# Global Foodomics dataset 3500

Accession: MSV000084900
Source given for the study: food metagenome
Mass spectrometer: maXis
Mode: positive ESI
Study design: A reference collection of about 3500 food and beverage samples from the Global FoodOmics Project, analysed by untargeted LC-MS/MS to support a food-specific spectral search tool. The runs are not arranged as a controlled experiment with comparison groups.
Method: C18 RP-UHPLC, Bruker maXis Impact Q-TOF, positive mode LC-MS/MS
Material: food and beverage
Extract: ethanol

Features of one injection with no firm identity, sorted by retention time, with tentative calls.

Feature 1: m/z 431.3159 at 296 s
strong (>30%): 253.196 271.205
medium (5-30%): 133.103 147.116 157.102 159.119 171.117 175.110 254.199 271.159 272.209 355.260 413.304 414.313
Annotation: Tentative composition C27H43O4+. Possibly formed in the source.
Peak formulas, by exact mass: 157.102 = C12H13+ | 171.117 = C13H15+ | 253.196 = C19H25+ | 271.205 = C19H27O+ | 413.304 = C27H41O3+ (H2O lost)

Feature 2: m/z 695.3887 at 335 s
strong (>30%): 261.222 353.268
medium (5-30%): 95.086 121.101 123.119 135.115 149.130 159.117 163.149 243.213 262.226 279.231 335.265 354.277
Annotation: Tentative composition C33H59O15+.
Peak formulas, by exact mass: 95.086 = C7H11+ | 121.101 = C9H13+ | 159.117 = C12H15+ | 163.149 = C12H19+ | 261.222 = C18H29O+ | 353.268 = C21H37O4+

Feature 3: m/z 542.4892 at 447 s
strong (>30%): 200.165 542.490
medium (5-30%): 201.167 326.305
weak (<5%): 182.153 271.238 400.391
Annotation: Tentative composition C31H64N3O4+.
Peak formulas, by exact mass: 200.165 = C11H22NO2+ | 326.305 = C20H40NO2+ | 542.490 = precursor

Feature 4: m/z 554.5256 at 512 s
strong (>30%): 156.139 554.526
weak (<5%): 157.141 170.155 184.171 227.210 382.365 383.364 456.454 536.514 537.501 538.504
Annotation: Ranked ion formulas (unconfirmed): C33H68N3O3+ (score 0.72, explains 76%). Top candidate: [M+H]+ of C33H67N3O3. Under C33H68N3O3+: main product ions: 537.501 C33H65N2O3+, 170.155 C10H20NO+, 156.139 C9H18NO+.

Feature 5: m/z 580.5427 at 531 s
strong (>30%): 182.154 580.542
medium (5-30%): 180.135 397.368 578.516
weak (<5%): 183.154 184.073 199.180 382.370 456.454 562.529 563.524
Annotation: Ranked ion formulas (unconfirmed): C40H70NO+ (score 0.13, explains 27%).

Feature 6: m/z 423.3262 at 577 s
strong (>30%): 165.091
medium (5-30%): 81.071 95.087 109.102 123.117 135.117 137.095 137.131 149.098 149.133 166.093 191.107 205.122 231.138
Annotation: Tentative composition C29H43O2+.
Structure candidates, most likely first: 7% Vatiquinone, CC(C)=CCCC(C)=CCCC(C)=CCCC(C)(O)CCC1=C(C)C(=O)C(C)=C(C)C1=O as [M+H-H2O]+ | 6% CC(C=CC1C(C)CCCC1(C)C)=CC=CC1(C)CCc2c(C)c(O)c(C)c(C)c2O1 as [M+H]+ | 4% CC(C)=CCCC(C)=CCCC(C)=CC=CC1(C)CCc2c(C)c(O)c(C)c(C)c2O1 as [M+H]+ (in silico) | 83% something else
Peak formulas, by exact mass: 81.071 = C6H9+ | 95.087 = C7H11+ | 109.102 = C8H13+ | 123.117 = C9H15+ | 135.117 = C10H15+ | 149.133 = C11H17+ | 165.091 = C10H13O2+ | 191.107 = C12H15O2+ | 205.122 = C13H17O2+ | 231.138 = C15H19O2+

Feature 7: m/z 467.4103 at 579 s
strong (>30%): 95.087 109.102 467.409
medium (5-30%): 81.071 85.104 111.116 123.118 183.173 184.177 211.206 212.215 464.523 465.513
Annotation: Low-mass fragments fit 123.118 C9H15+, 109.102 C8H13+, 95.087 C7H11+, 81.071 C6H9+.

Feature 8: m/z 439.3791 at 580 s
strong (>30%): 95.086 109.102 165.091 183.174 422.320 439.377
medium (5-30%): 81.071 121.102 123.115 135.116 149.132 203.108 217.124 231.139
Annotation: Low-mass fragments fit 121.102 C9H13+, 109.102 C8H13+, 95.086 C7H11+, 81.071 C6H9+.

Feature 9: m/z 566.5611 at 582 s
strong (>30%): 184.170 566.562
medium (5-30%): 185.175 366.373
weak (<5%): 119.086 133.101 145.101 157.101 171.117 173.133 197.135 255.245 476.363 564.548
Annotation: Likely formula C35H71N3O2 ([M+H]+, ion C35H72N3O2+). Class: Fatty Acyls. This scan alone may not settle the call.
Structure candidates for C35H71N3O2 [M+H]+, most likely first: 11% CCCCCCCCCCCCCCCCCCCC(=O)NCCCCNCCCNC(=O)CCCCCCC (in silico) | 89% something else
Peak formulas, by exact mass: 119.086 = C9H11+ | 145.101 = C11H13+ | 171.117 = C13H15+ | 173.133 = C13H17+ | 184.170 = C11H22NO+ | 366.373 = C24H48NO+ | 566.562 = precursor

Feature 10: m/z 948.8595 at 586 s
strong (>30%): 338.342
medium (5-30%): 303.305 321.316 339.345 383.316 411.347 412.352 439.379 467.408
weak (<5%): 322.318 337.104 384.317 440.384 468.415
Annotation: Probably HexCer 53:1;O2, C59H115NO8, as [M+H-H2O]+.
Peak formulas, by exact mass: 303.305 = C22H39+ | 321.316 = C22H41O+ | 338.342 = C22H44NO+ | 383.316 = C23H43O4+ | 411.347 = C25H47O4+ | 439.379 = C27H51O4+ | 467.408 = C29H55O4+

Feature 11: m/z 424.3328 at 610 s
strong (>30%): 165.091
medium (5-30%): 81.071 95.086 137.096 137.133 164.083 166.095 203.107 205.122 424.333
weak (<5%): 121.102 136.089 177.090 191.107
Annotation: Low-mass fragments fit 137.133 C10H17+, 95.086 C7H11+. Ranked ion formulas (unconfirmed): C27H42N3O+ (score 0.30, explains 77%).

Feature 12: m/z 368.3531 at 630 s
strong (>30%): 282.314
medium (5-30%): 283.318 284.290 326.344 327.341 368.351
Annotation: The ion is C23H46NO2+. This scan alone may not settle the call.

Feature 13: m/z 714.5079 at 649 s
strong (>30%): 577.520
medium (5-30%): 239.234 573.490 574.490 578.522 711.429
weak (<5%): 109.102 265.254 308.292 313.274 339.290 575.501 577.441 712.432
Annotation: Tentative composition C39H73NO8P+.
Peak formulas, by exact mass: 265.254 = C18H33O+ | 313.274 = C19H37O3+ | 573.490 = C37H65O4+ | 577.520 = C37H69O4+

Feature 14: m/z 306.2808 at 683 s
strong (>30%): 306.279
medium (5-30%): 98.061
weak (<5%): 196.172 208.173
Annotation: Tentative composition C20H36NO+. Possibly formed in the source.
Peak formulas, by exact mass: 98.061 = C5H8NO+ | 306.279 = precursor

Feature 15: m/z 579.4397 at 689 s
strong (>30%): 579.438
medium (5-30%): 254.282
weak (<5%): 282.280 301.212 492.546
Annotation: Tentative composition C36H60NaO4+. This scan alone may not settle the call.
